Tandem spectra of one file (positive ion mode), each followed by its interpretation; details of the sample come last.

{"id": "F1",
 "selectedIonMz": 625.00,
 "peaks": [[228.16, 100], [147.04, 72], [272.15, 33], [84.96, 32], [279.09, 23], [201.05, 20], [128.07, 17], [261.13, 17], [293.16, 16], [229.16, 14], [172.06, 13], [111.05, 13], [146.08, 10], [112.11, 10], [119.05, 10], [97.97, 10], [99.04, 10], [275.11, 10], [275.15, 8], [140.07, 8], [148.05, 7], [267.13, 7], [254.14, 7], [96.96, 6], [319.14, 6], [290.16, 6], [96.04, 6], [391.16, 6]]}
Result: Likely inorganic or metal-containing ion. This scan alone may not settle the call. Confidence 0.78. Observed at 2.7 min.

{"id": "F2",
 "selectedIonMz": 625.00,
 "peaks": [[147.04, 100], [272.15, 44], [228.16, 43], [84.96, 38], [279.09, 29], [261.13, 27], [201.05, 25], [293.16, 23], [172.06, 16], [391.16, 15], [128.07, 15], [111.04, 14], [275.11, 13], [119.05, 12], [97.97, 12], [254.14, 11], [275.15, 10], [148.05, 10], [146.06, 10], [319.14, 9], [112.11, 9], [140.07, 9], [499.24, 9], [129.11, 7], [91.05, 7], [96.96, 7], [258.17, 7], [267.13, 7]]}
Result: Likely inorganic or metal-containing ion. This scan alone may not settle the call. Confidence 0.78. Observed at 2.7 min.

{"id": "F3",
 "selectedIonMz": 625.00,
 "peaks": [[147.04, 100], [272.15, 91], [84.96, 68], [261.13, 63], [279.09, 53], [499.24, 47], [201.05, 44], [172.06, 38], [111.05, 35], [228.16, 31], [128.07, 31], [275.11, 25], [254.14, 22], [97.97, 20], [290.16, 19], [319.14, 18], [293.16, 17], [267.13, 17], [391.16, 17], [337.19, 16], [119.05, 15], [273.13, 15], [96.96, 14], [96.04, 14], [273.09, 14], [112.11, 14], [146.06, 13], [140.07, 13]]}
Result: Likely inorganic or metal-containing ion. This scan alone may not settle the call. Confidence 0.78. Observed at 2.7 min.

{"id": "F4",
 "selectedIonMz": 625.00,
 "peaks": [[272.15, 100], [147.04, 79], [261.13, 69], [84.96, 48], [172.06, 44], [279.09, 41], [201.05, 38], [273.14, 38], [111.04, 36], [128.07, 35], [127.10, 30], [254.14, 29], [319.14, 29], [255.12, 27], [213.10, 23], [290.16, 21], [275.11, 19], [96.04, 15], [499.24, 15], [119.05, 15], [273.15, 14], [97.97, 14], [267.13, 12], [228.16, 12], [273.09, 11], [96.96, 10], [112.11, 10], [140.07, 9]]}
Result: Likely inorganic or metal-containing ion. This scan alone may not settle the call. Confidence 0.78. Observed at 2.7 min.

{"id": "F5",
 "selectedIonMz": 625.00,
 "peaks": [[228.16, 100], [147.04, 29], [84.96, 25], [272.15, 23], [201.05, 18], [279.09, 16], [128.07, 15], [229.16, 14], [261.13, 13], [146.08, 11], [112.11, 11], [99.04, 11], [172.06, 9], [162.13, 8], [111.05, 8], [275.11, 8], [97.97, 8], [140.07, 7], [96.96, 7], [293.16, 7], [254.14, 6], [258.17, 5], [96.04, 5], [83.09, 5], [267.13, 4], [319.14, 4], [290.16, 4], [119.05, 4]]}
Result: Likely inorganic or metal-containing ion. This scan alone may not settle the call. Confidence 0.78. Observed at 2.7 min.

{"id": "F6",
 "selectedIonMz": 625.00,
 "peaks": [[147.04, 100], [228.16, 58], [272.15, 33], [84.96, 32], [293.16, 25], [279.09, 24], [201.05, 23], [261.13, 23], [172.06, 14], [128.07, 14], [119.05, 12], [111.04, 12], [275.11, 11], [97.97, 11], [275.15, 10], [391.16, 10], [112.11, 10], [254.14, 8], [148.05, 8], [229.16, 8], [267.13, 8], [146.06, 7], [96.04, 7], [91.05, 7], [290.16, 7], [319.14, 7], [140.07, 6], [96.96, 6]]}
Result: Likely inorganic or metal-containing ion. This scan alone may not settle the call. Confidence 0.78. Observed at 2.7 min.

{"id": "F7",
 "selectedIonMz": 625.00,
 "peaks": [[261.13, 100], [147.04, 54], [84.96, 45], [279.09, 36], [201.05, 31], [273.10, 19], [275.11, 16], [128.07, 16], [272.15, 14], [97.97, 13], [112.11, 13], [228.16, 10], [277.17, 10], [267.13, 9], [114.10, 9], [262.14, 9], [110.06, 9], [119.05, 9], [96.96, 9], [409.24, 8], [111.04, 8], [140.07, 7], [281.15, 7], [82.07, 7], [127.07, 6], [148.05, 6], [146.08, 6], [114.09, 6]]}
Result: Likely inorganic or metal-containing ion. This scan alone may not settle the call. Confidence 0.78. Observed at 2.8 min.

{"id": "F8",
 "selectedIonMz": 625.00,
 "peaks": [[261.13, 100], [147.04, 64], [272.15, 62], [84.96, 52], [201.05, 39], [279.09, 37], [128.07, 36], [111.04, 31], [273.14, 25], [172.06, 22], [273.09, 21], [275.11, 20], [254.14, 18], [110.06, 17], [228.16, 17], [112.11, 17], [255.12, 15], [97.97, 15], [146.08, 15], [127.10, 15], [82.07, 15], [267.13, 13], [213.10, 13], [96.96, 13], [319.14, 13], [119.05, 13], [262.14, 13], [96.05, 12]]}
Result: Likely inorganic or metal-containing ion. This scan alone may not settle the call. Confidence 0.78. Observed at 2.7 min.

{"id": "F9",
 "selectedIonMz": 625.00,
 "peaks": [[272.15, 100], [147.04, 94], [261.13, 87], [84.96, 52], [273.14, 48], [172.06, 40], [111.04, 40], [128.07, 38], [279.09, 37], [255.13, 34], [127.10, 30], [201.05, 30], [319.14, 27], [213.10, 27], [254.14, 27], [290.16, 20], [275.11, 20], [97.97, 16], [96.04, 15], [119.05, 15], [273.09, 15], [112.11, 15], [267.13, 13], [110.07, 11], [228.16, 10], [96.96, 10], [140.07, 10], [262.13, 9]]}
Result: Likely inorganic or metal-containing ion. This scan alone may not settle the call. Confidence 0.78. Observed at 2.7 min.

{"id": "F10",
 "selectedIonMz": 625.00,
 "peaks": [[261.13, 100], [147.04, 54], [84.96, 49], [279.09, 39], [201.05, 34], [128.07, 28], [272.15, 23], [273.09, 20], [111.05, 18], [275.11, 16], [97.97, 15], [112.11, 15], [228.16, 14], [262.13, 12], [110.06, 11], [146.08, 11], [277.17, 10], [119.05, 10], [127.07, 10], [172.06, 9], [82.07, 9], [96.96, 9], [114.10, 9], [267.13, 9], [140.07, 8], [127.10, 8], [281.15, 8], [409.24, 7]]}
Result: Likely inorganic or metal-containing ion. This scan alone may not settle the call. Confidence 0.78. Observed at 2.7 min.

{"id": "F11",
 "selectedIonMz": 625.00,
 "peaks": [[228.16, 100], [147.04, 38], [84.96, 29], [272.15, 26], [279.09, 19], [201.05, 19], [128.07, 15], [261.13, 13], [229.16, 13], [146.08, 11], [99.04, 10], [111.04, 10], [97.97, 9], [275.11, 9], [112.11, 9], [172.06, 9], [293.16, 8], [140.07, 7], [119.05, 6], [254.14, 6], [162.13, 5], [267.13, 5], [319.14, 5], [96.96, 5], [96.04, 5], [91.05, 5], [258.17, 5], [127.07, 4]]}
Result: Likely inorganic or metal-containing ion. This scan alone may not settle the call. Confidence 0.78. Observed at 2.7 min.

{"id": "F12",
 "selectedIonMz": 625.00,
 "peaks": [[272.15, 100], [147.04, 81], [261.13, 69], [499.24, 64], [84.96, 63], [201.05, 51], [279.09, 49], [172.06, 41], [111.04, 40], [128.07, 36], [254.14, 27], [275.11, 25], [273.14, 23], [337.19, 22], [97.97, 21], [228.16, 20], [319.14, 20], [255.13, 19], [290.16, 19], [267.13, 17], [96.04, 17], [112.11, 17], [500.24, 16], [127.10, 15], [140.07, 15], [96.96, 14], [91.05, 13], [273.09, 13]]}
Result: Likely inorganic or metal-containing ion. This scan alone may not settle the call. Confidence 0.78. Observed at 2.7 min.

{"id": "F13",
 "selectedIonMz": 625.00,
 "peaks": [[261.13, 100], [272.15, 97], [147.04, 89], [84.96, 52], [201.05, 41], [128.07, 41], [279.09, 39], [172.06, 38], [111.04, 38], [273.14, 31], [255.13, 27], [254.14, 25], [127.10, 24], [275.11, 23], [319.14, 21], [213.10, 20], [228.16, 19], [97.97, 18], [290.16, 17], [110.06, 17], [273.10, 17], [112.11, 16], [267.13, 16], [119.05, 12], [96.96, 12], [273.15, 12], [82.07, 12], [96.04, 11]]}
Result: Likely inorganic or metal-containing ion. This scan alone may not settle the call. Confidence 0.78. Observed at 2.7 min.

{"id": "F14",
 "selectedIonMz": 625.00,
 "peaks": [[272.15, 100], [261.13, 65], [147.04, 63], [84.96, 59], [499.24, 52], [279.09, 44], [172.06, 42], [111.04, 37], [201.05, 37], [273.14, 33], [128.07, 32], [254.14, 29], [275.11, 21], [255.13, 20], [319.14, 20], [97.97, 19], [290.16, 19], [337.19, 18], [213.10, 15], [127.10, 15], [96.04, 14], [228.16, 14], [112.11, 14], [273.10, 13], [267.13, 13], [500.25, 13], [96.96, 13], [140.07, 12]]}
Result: Likely inorganic or metal-containing ion. This scan alone may not settle the call. Confidence 0.78. Observed at 2.7 min.

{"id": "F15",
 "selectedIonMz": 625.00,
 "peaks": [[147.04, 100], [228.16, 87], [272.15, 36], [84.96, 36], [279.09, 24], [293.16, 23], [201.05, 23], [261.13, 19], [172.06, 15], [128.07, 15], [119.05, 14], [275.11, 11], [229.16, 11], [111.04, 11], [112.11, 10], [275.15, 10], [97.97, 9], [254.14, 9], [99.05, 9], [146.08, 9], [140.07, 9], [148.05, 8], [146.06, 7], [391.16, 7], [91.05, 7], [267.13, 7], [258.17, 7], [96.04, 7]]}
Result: Likely inorganic or metal-containing ion. This scan alone may not settle the call. Confidence 0.78. Observed at 2.7 min.

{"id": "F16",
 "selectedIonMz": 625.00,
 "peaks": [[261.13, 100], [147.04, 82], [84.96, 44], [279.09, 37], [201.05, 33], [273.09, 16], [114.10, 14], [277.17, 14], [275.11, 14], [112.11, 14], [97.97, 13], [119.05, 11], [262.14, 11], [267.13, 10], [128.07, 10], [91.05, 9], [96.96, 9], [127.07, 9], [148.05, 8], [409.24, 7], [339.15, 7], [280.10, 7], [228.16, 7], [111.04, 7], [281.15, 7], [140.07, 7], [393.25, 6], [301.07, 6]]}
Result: Likely inorganic or metal-containing ion. This scan alone may not settle the call. Confidence 0.78. Observed at 2.8 min.

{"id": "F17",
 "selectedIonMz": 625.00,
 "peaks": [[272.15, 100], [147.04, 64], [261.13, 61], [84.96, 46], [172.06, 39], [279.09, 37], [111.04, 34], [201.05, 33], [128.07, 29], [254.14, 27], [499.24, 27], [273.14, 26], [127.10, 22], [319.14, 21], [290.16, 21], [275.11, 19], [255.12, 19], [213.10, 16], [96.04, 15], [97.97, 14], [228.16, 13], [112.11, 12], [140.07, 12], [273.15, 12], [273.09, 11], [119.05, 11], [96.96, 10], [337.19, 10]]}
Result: Likely inorganic or metal-containing ion. This scan alone may not settle the call. Confidence 0.78. Observed at 2.7 min.

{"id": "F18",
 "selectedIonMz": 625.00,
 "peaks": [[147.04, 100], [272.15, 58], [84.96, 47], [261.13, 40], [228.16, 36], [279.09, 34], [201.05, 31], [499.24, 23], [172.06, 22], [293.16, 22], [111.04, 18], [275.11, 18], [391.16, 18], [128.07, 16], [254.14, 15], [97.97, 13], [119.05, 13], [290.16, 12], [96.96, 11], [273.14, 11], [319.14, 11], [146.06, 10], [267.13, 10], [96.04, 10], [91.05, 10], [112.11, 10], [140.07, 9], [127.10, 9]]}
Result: Likely inorganic or metal-containing ion. This scan alone may not settle the call. Confidence 0.78. Observed at 2.7 min.

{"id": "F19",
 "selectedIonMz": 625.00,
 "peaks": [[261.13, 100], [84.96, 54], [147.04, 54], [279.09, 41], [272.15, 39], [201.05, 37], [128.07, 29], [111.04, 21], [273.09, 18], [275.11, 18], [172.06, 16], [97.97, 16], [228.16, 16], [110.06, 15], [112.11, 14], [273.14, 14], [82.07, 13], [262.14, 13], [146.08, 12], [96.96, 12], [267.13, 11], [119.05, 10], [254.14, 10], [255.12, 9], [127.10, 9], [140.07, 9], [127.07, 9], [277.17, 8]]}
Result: Likely inorganic or metal-containing ion. This scan alone may not settle the call. Confidence 0.78. Observed at 2.7 min.

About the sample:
Source given for the study: cover crops
Study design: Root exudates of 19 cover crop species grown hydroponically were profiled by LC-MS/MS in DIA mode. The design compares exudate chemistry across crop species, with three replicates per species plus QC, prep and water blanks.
Material: root exudate
Method: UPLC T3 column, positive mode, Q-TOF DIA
Setting: hydroponic
Project: CoverCrop RootExudates LCMS/MS DIA
